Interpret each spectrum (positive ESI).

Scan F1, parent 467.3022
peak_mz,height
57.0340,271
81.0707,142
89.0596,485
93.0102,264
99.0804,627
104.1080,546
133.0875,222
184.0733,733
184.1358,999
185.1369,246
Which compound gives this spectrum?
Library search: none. Formula: undetermined. Small ions: 89.0596 C4H9O2+, 81.0707 C6H9+, 57.0340 C3H5O+. Possible markers: 89.0596 (polyethylene glycol unit). tR 176 s.

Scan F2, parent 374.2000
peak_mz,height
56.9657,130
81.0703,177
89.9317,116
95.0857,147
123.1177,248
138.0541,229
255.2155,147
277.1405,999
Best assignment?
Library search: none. Formula: undetermined. Small ions: 123.1177 C9H15+, 95.0857 C7H11+, 81.0703 C6H9+. tR 235 s.

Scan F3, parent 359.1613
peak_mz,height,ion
81.0704,94,C6H9+
102.0924,62,
123.1179,109,
192.9761,64,
202.1099,65,
241.1357,68,
271.1458,83,
299.1381,999,C17H19N2O3+ loss of C2H4O2
300.1452,192,C17H20N2O3+•
359.1602,467,C19H23N2O5+ (precursor)
What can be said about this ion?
Ion formula probably C19H23N2O5+. This scan alone may not settle the call. Estimated probability 0.75. tR 205 s.

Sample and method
Species: Homo sapiens
Instrument: Q Exactive
Preparation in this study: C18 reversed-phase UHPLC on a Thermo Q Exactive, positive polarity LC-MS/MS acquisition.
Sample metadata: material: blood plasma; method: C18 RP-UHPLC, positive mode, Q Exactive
Title: ONR HumanStudy
